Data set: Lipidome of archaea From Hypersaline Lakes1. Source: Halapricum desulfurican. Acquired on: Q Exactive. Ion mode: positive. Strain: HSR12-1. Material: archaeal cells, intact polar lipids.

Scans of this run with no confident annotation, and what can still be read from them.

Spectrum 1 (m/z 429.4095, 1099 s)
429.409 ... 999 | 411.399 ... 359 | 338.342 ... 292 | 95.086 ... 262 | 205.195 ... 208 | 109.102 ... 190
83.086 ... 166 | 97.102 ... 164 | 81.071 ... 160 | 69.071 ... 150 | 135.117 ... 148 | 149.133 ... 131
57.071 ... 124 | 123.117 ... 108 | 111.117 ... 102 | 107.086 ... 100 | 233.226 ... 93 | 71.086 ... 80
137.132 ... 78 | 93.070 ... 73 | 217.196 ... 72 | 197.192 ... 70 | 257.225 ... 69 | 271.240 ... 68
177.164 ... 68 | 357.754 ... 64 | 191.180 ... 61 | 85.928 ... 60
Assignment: Ion formula C30H53O+; adduct and structure open. Estimated probability 1.00.

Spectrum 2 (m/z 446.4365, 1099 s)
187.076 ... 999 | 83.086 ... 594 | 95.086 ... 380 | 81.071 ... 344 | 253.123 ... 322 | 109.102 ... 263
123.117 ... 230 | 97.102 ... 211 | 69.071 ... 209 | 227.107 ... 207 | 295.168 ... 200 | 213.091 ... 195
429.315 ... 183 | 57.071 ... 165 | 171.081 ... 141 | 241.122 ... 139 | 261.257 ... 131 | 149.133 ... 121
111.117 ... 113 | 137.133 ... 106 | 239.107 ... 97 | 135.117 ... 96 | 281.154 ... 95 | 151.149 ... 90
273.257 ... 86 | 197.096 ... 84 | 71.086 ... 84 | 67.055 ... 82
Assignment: Ion formula C30H56NO+; adduct and structure open. Another ion of the same compound would help confirm this. Estimated probability 0.98.

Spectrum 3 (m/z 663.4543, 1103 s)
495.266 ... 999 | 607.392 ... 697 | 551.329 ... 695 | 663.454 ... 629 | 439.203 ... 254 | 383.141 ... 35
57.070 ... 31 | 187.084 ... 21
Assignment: Ion formula C42H64O4P+; adduct and structure open.

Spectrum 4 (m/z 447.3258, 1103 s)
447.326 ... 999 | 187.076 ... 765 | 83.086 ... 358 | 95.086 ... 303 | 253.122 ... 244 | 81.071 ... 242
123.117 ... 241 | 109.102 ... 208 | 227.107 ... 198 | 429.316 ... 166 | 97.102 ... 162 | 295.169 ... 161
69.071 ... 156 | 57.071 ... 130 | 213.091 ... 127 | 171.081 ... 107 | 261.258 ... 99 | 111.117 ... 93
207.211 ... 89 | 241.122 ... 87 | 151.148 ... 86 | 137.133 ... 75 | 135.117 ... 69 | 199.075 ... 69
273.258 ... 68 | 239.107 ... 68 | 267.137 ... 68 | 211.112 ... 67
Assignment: C31H43O2+; most likely C31H42O2 as [M+H]+. No structure assigned. Class: Prenol lipids. Estimated probability 0.77.
Chance of each structure for C31H42O2 [M+H]+: CC(=CCCC(C)=CCC1=C(C)C(=O)c2ccccc2C1=O)CCC=C(C)CCCC(C)C (in silico) 12%; CC(C)=CCCC(C)=CCCC(C)=CCCC1(C)CCc2c(C)c(O)c3ccccc3c2O1 4%; none of these 84%

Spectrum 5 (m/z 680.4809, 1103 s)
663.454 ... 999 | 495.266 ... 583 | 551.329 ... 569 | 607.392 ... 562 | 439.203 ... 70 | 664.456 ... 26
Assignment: Ion formula C42H67NO4P+; adduct and structure open.

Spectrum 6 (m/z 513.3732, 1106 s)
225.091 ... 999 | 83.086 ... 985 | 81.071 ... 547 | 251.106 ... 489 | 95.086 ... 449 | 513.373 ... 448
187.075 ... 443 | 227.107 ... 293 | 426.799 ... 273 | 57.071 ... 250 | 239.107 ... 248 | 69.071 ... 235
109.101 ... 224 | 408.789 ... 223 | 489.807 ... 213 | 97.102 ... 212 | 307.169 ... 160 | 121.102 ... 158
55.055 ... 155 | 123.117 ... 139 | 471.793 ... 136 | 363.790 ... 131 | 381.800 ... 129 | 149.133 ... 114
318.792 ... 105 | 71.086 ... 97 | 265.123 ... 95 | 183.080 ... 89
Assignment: Tentatively CC(C)=CCCC(C)=CCCC(C)=CCCC(C)=CCCC(C)=CCC1=C(C)C(=O)c2ccccc2C1=O or a related isomer (C36H48O2, [M+H]+). Class: Prenol lipids. Estimated probability 0.51.
Chance of each structure for C36H48O2 [M+H]+: CC(C)=CCCC(C)=CCCC(C)=CCCC(C)=CCCC(C)=CCC1=C(C)C(=O)c2ccccc2C1=O 33%; none of these 67%

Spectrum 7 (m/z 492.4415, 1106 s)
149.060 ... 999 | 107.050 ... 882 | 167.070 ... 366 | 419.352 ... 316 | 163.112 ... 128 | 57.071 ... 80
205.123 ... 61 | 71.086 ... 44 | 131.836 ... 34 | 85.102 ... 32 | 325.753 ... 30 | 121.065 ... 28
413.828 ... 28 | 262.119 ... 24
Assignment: Fragment formulas: 205.123 C13H17O2+, 167.070 C9H11O3+, 163.112 C11H15O+, 149.060 C9H9O2+, 107.050 C7H7O+, 57.071 C4H9+. Tentatively octadecyl 3-(3-tert-butyl-4-hydroxyphenyl)propanoate, CCCCCCCCCCCCCCCCCCOC(=O)CCc1ccc(O)c(C(C)(C)C)c1 or a related isomer (C31H54O3, [M+NH4]+). Class: Fatty Acyls. Estimated probability 0.52.
Chance of each structure for C31H54O3 [M+NH4]+: octadecyl 3-(3-tert-butyl-4-hydroxyphenyl)propanoate, CCCCCCCCCCCCCCCCCCOC(=O)CCc1ccc(O)c(C(C)(C)C)c1 41%; tetradecyl 3-(3,5-ditert-butyl-4-hydroxyphenyl)propanoate, CCCCCCCCCCCCCCOC(=O)CCc1cc(C(C)(C)C)c(O)c(C(C)(C)C)c1 4%; none of these 55%

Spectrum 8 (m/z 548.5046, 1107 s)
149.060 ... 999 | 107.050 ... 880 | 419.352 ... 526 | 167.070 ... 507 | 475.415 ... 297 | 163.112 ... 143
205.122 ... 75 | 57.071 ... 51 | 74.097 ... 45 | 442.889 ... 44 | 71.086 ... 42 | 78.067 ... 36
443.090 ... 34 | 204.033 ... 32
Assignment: Peaks explained: 167.070 C9H11O3+, 149.060 C9H9O2+, 107.050 C7H7O+. Likely Irganox 1076, CCCCCCCCCCCCCCCCCCOC(=O)CCc1cc(C(C)(C)C)c(O)c(C(C)(C)C)c1 or a close isomer (C35H62O3, [M+NH4]+). Estimated probability 0.73.
Chance of each structure for C35H62O3 [M+NH4]+: Irganox 1076, CCCCCCCCCCCCCCCCCCOC(=O)CCc1cc(C(C)(C)C)c(O)c(C(C)(C)C)c1 73%; octadecyl 3-(2,3-ditert-butyl-4-hydroxyphenyl)propanoate, CCCCCCCCCCCCCCCCCCOC(=O)CCc1ccc(O)c(C(C)(C)C)c1C(C)(C)C 5%; none of these 22%

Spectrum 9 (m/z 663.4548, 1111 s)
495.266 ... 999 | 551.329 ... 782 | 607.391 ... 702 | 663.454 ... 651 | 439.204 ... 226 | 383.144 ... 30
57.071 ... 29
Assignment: Ion formula C42H64O4P+; adduct and structure open.

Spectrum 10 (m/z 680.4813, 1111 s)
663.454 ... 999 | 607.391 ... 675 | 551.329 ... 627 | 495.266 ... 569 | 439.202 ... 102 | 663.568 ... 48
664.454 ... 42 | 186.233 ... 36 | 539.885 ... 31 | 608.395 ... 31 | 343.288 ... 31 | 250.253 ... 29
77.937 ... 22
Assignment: Ion formula C42H67NO4P+; adduct and structure open.

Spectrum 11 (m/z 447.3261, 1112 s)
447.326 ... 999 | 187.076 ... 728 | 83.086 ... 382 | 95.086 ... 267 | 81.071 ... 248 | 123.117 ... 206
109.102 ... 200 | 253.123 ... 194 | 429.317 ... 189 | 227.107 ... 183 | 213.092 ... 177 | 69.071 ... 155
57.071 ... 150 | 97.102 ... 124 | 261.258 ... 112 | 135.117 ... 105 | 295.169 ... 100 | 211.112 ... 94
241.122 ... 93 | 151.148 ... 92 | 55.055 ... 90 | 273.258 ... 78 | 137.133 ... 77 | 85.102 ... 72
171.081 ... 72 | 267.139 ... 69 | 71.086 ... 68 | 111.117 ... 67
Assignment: C31H43O2+; most likely C31H42O2 as [M+H]+. No structure assigned. Class: Prenol lipids. Estimated probability 0.77.
Chance of each structure for C31H42O2 [M+H]+: CC(=CCCC(C)=CCC1=C(C)C(=O)c2ccccc2C1=O)CCC=C(C)CCCC(C)C (in silico) 12%; CC(C)=CCCC(C)=CCCC(C)=CCCC1(C)CCc2c(C)c(O)c3ccccc3c2O1 4%; none of these 84%

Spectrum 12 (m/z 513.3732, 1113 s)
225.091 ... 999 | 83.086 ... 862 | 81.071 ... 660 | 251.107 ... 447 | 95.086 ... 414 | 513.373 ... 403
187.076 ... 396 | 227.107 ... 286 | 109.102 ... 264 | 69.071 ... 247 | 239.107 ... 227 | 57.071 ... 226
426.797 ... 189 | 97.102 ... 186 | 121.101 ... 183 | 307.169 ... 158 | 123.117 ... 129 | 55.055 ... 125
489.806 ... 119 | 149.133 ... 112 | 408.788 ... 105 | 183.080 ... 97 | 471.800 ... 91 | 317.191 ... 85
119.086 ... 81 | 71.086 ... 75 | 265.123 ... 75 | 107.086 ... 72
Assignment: Main product ions: 225.091 C15H13O2+, 95.086 C7H11+, 83.086 C6H11+, 81.071 C6H9+. Tentatively CC(C)=CCCC(C)=CCCC(C)=CCCC(C)=CCCC(C)=CCC1=C(C)C(=O)c2ccccc2C1=O or a related isomer (C36H48O2, [M+H]+). Class: Prenol lipids. Estimated probability 0.51.
Chance of each structure for C36H48O2 [M+H]+: CC(C)=CCCC(C)=CCCC(C)=CCCC(C)=CCCC(C)=CCC1=C(C)C(=O)c2ccccc2C1=O 33%; none of these 67%

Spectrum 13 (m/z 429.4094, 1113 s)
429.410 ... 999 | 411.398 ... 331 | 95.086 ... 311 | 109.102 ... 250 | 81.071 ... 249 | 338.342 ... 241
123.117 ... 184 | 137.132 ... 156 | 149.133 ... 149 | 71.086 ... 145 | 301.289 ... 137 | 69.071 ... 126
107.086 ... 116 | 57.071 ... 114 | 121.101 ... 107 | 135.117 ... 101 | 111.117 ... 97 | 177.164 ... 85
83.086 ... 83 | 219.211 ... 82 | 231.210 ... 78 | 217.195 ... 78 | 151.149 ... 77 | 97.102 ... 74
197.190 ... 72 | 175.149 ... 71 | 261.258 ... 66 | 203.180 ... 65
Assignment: Fragment formulas: 109.102 C8H13+, 95.086 C7H11+, 81.071 C6H9+. Ion formula C30H53O+; adduct and structure open. Estimated probability 1.00.

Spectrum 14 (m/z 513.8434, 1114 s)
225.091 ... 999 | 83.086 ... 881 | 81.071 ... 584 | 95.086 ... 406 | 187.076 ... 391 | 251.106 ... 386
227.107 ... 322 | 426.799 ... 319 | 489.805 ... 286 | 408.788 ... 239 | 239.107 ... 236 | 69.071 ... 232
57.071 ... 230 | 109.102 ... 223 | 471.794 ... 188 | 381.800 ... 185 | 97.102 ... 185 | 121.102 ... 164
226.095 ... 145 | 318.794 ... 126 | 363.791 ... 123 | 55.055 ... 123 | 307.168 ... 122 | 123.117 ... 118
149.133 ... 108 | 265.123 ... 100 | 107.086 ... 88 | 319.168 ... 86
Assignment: Likely inorganic or metal-containing ion. This scan alone may not settle the call. Estimated probability 0.78.

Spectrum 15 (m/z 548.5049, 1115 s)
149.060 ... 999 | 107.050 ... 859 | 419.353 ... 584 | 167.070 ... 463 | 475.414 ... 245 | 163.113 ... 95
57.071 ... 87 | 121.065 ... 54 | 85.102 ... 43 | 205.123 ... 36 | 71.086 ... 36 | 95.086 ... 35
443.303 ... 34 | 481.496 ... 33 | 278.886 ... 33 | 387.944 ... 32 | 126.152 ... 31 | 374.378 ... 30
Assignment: Likely Irganox 1076, CCCCCCCCCCCCCCCCCCOC(=O)CCc1cc(C(C)(C)C)c(O)c(C(C)(C)C)c1 or a close isomer (C35H62O3, [M+NH4]+). Class: Fatty Acyls. Estimated probability 0.73.
Chance of each structure for C35H62O3 [M+NH4]+: Irganox 1076, CCCCCCCCCCCCCCCCCCOC(=O)CCc1cc(C(C)(C)C)c(O)c(C(C)(C)C)c1 73%; octadecyl 3-(2,3-ditert-butyl-4-hydroxyphenyl)propanoate, CCCCCCCCCCCCCCCCCCOC(=O)CCc1ccc(O)c(C(C)(C)C)c1C(C)(C)C 5%; none of these 22%

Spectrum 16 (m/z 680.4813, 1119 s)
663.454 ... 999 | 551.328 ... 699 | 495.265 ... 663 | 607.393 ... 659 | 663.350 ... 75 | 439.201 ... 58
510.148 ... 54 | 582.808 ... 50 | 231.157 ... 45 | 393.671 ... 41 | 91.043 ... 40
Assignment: Ion formula C42H67NO4P+; adduct and structure open. Another ion of the same compound would help confirm this.

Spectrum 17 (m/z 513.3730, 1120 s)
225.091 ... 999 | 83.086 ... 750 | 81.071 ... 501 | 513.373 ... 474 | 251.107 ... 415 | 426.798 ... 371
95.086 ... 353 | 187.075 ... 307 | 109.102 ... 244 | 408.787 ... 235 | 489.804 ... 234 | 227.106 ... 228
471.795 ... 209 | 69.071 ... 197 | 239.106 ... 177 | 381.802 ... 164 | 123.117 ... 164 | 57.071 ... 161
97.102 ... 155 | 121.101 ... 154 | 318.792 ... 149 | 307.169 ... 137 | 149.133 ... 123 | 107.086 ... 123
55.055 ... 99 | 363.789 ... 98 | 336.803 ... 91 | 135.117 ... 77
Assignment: Fragments: 225.091 C15H13O2+, 187.075 C12H11O2+, 109.102 C8H13+, 95.086 C7H11+, 83.086 C6H11+, 81.071 C6H9+. Tentatively CC(C)=CCCC(C)=CCCC(C)=CCCC(C)=CCCC(C)=CCC1=C(C)C(=O)c2ccccc2C1=O or a related isomer (C36H48O2, [M+H]+). Estimated probability 0.51.
Chance of each structure for C36H48O2 [M+H]+: CC(C)=CCCC(C)=CCCC(C)=CCCC(C)=CCCC(C)=CCC1=C(C)C(=O)c2ccccc2C1=O 33%; none of these 67%

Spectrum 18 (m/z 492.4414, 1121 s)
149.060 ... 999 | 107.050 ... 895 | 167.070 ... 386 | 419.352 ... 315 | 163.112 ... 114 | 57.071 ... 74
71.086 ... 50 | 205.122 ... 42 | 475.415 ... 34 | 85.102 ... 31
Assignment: Peaks explained: 167.070 C9H11O3+, 163.112 C11H15O+, 149.060 C9H9O2+, 107.050 C7H7O+, 71.086 C5H11+, 57.071 C4H9+. Tentatively octadecyl 3-(3-tert-butyl-4-hydroxyphenyl)propanoate, CCCCCCCCCCCCCCCCCCOC(=O)CCc1ccc(O)c(C(C)(C)C)c1 or a related isomer (C31H54O3, [M+NH4]+). Class: Fatty Acyls. Estimated probability 0.52.
Chance of each structure for C31H54O3 [M+NH4]+: octadecyl 3-(3-tert-butyl-4-hydroxyphenyl)propanoate, CCCCCCCCCCCCCCCCCCOC(=O)CCc1ccc(O)c(C(C)(C)C)c1 41%; tetradecyl 3-(3,5-ditert-butyl-4-hydroxyphenyl)propanoate, CCCCCCCCCCCCCCOC(=O)CCc1cc(C(C)(C)C)c(O)c(C(C)(C)C)c1 4%; none of these 55%

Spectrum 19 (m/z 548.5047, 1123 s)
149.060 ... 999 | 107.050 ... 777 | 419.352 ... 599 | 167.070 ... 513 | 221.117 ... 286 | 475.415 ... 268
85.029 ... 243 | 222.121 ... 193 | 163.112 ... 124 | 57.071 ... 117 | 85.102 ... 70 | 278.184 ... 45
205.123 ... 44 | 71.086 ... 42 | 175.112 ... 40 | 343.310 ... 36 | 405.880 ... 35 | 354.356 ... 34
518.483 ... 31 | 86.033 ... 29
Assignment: Fragments: 167.070 C9H11O3+, 149.060 C9H9O2+, 107.050 C7H7O+. Likely Irganox 1076, CCCCCCCCCCCCCCCCCCOC(=O)CCc1cc(C(C)(C)C)c(O)c(C(C)(C)C)c1 or a close isomer (C35H62O3, [M+NH4]+). Class: Fatty Acyls. Estimated probability 0.72.
Chance of each structure for C35H62O3 [M+NH4]+: Irganox 1076, CCCCCCCCCCCCCCCCCCOC(=O)CCc1cc(C(C)(C)C)c(O)c(C(C)(C)C)c1 72%; octadecyl 3-(2,3-ditert-butyl-4-hydroxyphenyl)propanoate, CCCCCCCCCCCCCCCCCCOC(=O)CCc1ccc(O)c(C(C)(C)C)c1C(C)(C)C 5%; none of these 23%
